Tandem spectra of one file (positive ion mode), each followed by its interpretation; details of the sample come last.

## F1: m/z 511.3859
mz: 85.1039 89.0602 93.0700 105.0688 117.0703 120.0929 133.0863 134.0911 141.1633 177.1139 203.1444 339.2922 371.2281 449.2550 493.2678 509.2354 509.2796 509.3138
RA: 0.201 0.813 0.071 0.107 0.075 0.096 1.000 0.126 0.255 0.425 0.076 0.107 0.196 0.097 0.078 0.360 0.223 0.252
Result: Small ions: 133.0863 C6H13O3+, 117.0703 C9H9+, 93.0700 C7H9+, 89.0602 C4H9O2+. It comes off at 3.9 min.

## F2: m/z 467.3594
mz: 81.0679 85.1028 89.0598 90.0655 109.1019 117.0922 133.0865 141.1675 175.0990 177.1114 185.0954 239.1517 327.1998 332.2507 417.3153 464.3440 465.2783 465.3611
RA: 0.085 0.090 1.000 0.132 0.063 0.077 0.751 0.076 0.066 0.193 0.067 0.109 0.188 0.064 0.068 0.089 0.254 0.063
ion: - - [C4H9O2+] - [C8H13+] [C6H13O2+] [C6H13O3+] - - - - - - - - - - -
Result: Tentative composition C24H51O8+. The call may need more than this one scan. It comes off at 3.9 min.
Structure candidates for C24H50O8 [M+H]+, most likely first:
- CCCCCCCCCCOCCOCCOCCOCCOCCOCCOCCO (17%)
- something else (83%)

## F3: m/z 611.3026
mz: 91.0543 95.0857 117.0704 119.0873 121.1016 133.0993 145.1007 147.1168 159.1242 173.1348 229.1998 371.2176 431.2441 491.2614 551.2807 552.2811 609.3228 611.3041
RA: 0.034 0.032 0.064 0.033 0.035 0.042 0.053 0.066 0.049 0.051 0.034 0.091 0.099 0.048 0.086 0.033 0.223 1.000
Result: Small ions: 121.1016 C9H13+, 117.0704 C9H9+, 95.0857 C7H11+, 91.0543 C7H7+. It comes off at 3.9 min.

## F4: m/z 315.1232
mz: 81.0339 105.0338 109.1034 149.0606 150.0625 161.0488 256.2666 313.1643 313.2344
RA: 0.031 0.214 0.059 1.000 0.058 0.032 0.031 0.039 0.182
ion: - [C7H5O+ benzoyl] - [C9H9O2+] - - - - -
Result: [M+H]+ of C18H18O5, probably Diethylene glycol dibenzoate, O=C(OCCOCCOC(=O)c1ccccc1)c1ccccc1. It comes off at 4.0 min.
Structure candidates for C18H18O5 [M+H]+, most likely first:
- Diethylene glycol dibenzoate, O=C(OCCOCCOC(=O)c1ccccc1)c1ccccc1 (82%)
- something else (18%)

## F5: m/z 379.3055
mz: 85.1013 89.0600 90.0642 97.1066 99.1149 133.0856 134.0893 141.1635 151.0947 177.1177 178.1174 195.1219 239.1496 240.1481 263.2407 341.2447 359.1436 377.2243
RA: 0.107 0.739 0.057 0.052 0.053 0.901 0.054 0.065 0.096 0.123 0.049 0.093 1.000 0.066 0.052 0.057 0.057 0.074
ion: [C6H13+] [C4H9O2+] - - - [C6H13O3+] - [C10H21+] - - - - [C10H23O6+] - - - - -
Result: Tentative composition C20H43O6+. This ion alone may not settle the call. It comes off at 4.0 min.

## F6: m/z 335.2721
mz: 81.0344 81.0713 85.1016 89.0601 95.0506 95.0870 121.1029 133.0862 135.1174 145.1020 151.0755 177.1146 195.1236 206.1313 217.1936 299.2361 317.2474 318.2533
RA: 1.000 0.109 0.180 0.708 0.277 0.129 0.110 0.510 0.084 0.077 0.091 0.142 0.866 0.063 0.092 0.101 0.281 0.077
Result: Small ions: 145.1020 C11H13+, 135.1174 C10H15+, 133.0862 C6H13O3+, 89.0601 C4H9O2+, 85.1016 C6H13+. It comes off at 4.0 min.

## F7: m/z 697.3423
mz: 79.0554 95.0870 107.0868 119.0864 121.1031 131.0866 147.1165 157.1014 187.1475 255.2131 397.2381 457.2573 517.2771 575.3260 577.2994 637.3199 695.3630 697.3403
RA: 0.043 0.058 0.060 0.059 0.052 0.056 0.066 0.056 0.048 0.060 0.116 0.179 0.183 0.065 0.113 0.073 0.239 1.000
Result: Small ions: 157.1014 C12H13+, 131.0866 C10H11+, 119.0864 C9H11+. It comes off at 4.0 min.

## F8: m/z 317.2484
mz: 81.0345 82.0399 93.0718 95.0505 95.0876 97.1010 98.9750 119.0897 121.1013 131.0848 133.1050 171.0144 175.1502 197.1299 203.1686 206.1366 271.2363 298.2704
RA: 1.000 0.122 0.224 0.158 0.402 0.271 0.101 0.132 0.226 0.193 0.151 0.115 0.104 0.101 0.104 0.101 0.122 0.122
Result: Tentative composition C21H33O2+. It comes off at 4.0 min.

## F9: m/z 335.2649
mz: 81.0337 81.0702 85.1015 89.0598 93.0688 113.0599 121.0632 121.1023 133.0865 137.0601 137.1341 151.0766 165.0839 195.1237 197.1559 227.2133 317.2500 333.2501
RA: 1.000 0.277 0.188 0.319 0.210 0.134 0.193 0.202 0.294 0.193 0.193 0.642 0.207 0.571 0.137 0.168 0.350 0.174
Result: Small ions: 133.0865 C6H13O3+, 113.0599 C6H9O2+, 89.0598 C4H9O2+, 85.1015 C6H13+, 81.0702 C6H9+, 81.0337 C5H5O+. It comes off at 4.0 min.

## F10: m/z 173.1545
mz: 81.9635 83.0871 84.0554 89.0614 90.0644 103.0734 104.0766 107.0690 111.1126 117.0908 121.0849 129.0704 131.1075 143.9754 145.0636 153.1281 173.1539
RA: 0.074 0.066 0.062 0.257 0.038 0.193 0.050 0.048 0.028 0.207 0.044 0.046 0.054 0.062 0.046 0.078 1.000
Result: Precursor loses C3H6 to 131.1075. Small ions: 131.1075 C7H15O2+. It comes off at 4.0 min.

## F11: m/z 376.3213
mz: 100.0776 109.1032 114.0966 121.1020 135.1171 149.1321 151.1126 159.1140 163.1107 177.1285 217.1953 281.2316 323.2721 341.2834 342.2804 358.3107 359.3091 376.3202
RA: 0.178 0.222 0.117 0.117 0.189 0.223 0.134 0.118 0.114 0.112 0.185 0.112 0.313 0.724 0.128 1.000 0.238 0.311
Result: Likely formula C24H41NO2 ([M+H]+, ion C24H42NO2+). It comes off at 4.1 min.

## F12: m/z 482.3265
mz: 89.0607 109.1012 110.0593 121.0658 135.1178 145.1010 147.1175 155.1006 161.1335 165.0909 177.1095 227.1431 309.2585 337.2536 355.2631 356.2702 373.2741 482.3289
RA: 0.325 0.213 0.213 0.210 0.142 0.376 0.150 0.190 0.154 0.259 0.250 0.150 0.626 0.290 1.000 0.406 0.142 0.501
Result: Small ions: 161.1335 C12H17+, 147.1175 C11H15+, 135.1178 C10H15+, 121.0658 C8H9O+, 109.1012 C8H13+. It comes off at 4.1 min.

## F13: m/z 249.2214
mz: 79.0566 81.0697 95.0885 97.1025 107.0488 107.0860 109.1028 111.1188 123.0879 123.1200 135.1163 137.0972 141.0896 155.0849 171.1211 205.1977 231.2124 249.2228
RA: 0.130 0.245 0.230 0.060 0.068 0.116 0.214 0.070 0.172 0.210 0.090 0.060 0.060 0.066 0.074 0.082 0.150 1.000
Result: Ion formula C17H29O+; adduct and structure open. It comes off at 4.2 min.

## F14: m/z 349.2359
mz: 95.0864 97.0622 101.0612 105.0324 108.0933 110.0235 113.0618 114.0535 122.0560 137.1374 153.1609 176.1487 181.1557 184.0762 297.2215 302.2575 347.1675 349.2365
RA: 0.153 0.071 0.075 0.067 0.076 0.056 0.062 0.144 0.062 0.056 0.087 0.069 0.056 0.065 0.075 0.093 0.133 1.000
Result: Small ions: 95.0864 C7H11+. It comes off at 4.2 min.

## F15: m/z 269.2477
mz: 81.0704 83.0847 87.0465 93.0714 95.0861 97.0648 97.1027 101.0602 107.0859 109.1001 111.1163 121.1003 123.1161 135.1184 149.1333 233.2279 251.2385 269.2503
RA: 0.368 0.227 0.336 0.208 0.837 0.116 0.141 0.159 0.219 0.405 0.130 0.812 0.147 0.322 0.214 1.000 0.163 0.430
ion: [C6H9+] - - - [C7H11+] [C6H9O+] - [C5H9O2+] [C8H11+] - [C8H15+] - - - - [C17H29+ loss of 2 H2O] [C17H31O+ loss of H2O] [precursor]
Result: Ion formula C17H33O2+; adduct and structure open. This scan alone may not settle the call. It comes off at 4.2 min.

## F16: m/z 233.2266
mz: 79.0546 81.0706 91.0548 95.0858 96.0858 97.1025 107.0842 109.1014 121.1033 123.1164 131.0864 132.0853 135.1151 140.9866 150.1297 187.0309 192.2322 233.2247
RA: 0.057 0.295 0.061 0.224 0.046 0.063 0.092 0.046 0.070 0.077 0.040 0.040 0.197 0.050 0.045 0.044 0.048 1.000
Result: Small ions: 109.1014 C8H13+, 95.0858 C7H11+, 91.0548 C7H7+, 81.0706 C6H9+, 79.0546 C6H7+. It comes off at 4.2 min.

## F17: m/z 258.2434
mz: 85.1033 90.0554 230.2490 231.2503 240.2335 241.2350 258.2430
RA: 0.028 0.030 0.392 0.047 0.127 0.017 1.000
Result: Formula candidates: C15H32NO2+ (44% of fragment height). Top candidate: [M+H]+ of C15H31NO2. If C15H32NO2+: fragments: 240.2335 C15H30NO+, 230.2490 C14H32NO+, 90.0554 C3H8NO2+. Precursor loses H2O to 240.2335, CO to 230.2490. It comes off at 4.3 min.

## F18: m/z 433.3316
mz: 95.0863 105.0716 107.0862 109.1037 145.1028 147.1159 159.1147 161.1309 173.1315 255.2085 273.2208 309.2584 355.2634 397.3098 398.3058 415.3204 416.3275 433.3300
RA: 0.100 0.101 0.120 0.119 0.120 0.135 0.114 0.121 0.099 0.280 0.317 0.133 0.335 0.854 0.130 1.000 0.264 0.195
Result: Ion formula C27H45O4+; adduct and structure open. It comes off at 4.3 min.

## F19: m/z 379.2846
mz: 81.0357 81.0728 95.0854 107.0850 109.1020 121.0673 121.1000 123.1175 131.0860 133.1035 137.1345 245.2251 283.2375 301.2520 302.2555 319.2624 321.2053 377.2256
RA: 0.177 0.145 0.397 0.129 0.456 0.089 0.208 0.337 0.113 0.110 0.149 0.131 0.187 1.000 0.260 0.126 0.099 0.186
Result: Ion formula C23H39O4+; adduct and structure open. This scan alone may not settle the call. It comes off at 4.3 min.

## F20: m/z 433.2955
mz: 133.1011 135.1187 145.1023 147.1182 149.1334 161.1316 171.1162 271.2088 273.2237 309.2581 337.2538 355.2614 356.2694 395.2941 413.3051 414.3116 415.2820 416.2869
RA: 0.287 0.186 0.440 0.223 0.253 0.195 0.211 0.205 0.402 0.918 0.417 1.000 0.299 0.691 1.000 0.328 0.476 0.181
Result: Small ions: 149.1334 C11H17+, 145.1023 C11H13+. It comes off at 4.3 min.

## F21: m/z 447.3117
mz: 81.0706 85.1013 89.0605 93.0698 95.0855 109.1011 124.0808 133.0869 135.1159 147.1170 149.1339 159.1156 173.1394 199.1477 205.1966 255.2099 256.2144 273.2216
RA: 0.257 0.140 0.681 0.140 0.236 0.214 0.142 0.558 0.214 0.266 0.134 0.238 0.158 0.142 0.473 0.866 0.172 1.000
ion: [C6H9+] [C6H13+] - [C7H9+] [C7H11+] [C8H13+] - - - [C11H15+] [C11H17+] - - - [C15H25+] - - [C19H29O+]
Result: Tentative composition C27H43O5+. It comes off at 4.4 min.
Structure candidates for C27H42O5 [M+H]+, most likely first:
- CC1COC2(OC3CC4C5CCC6CC(O)CCC6(C)C5CCC4(C)C3C2C)C(O)C1=O (20%)
- something else (80%)

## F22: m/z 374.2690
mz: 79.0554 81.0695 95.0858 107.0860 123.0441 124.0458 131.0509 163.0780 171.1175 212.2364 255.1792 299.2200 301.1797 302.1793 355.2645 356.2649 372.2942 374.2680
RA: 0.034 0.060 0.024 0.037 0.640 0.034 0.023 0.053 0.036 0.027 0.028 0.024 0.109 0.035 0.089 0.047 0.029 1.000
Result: Formula candidates: C23H36NO3+ (33% of fragment height). Small ions: 171.1175 C13H15+, 123.0441 C7H7O2+, 107.0860 C8H11+. It comes off at 4.4 min.

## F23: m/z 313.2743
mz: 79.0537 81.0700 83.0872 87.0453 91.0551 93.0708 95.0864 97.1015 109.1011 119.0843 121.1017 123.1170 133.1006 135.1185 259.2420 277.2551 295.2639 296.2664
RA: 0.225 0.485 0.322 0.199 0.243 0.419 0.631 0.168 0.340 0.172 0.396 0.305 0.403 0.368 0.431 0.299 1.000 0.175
ion: [C6H7+] [C6H9+] - [C4H7O2+] [C7H7+] [C7H9+] [C7H11+] [C7H13+] [C8H13+] - [C9H13+] [C9H15+] - - - - [C19H35O2+ loss of H2O] -
Result: Likely formula C19H36O3 ([M+H]+, ion C19H37O3+). It comes off at 4.6 min.

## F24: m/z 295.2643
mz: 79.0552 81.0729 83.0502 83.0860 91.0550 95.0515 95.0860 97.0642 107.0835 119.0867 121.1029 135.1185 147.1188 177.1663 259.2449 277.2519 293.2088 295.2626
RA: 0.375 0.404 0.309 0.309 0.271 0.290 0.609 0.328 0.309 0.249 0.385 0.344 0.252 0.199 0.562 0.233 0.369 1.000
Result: Precursor loses 2 H2O to 259.2449. Small ions: 95.0860 C7H11+, 91.0550 C7H7+, 83.0860 C6H11+. It comes off at 4.6 min.

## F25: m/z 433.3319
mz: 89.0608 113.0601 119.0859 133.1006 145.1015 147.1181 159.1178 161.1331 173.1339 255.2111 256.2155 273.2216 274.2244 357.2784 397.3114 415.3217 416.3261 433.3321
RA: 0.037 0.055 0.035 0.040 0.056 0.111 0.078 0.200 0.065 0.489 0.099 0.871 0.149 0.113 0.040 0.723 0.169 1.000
ion: - [C6H9O2+] - - [C11H13+] [C11H15+] [C12H15+] [C12H17+] [C13H17+] [C19H27+] - [C19H29O+] - - [C27H41O2+ loss of 2 H2O] [C27H43O3+ loss of H2O] - [precursor]
Result: [M+H]+ of C27H44O4; a weak lead is Barbourgenin, CC1C2C(CC3C4CCC5CC(O)CCC5(C)C4CCC32C)OC12CCC(CO)CO2 or something close to it. It comes off at 4.6 min.

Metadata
Sample origin: Homo sapiens
Mass spectrometer: maXis
Preparation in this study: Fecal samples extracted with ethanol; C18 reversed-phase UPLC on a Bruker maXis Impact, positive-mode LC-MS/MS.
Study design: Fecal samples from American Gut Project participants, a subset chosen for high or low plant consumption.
This injection: method: C18 RP-UPLC, Bruker maXis Impact, positive mode; extract: ethanol; material: feces
Data set: AGP high/low plant consumption subset
Tags: fecal, human
